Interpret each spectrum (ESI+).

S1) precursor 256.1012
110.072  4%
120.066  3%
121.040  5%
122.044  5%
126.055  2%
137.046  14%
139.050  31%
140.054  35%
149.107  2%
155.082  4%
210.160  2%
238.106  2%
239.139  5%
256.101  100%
Best ion formula, uncertain: C11H15N2O5+. The selected precursor is its M+1 isotope peak. It comes off at 0.4 min.

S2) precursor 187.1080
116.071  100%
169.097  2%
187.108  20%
Tentatively Alanyl-proline, CC(N)C(=O)N1CCCC1C(=O)O or a related isomer (C8H14N2O3, [M+H]+). Likely class: Carboxylic acids and derivatives. (p = 0.59). It comes off at 0.3 min.
Possible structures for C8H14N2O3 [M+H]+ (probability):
Alanyl-proline, CC(N)C(=O)N1CCCC1C(=O)O 0.59
1-[2-(methylamino)acetyl]pyrrolidine-2-carboxylic acid, CNCC(=O)N1CCCC1C(=O)O 0.09
none of these 0.32

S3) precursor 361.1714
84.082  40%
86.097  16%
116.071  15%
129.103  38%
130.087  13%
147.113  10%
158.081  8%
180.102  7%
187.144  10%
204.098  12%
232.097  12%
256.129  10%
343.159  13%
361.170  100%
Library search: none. Ranked ion formulas (unconfirmed): C14H25N4O7+ (88% of fragment height). Low-mass fragments fit 129.103 C6H13N2O+, 86.097 C5H12N+, 84.082 C5H10N+. It comes off at 0.4 min.

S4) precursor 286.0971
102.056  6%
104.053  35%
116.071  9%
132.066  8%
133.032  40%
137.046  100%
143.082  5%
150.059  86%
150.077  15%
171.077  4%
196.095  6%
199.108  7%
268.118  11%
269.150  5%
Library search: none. Ranked ion formulas (unconfirmed): C10H16N5O3S+ (80% of fragment height). Low-mass fragments fit 137.046 C5H5N4O+, 132.066 C5H10NO3+, 116.071 C5H10NO2+. It comes off at 0.4 min.

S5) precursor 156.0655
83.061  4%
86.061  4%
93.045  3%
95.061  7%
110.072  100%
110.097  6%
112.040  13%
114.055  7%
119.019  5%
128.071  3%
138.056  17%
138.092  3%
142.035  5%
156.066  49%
Best ion formula, uncertain: C7H10NO3+. The call may need more than this one scan. It comes off at 0.4 min.

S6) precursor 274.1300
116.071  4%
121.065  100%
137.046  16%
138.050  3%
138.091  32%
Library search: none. Ranked ion formulas (unconfirmed): C13H24NOS2+ (92% of fragment height); C12H20NO6+ (77% of fragment height). Low-mass fragments fit 121.065 C8H9O+. It comes off at 0.4 min.

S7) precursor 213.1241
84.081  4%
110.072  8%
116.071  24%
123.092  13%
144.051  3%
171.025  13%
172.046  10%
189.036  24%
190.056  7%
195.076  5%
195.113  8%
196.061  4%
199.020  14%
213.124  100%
Composition C10H17N2O3+; not identified further. This scan alone may not settle the call. It comes off at 0.3 min.

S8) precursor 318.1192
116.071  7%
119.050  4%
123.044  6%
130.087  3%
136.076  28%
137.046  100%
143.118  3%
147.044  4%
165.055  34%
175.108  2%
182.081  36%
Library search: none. Ranked ion formulas (unconfirmed): C14H24NO3S2+ (83% of fragment height). Low-mass fragments fit 123.044 C7H7O2+, 116.071 C5H10NO2+. It comes off at 0.4 min.

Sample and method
Organism: Mus musculus
Instrument: Q Exactive
Study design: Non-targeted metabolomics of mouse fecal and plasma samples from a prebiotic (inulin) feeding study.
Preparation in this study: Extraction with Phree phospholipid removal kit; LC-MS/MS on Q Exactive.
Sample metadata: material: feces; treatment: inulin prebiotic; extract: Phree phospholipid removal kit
Study: Plasma and Fecal Samples
MassIVE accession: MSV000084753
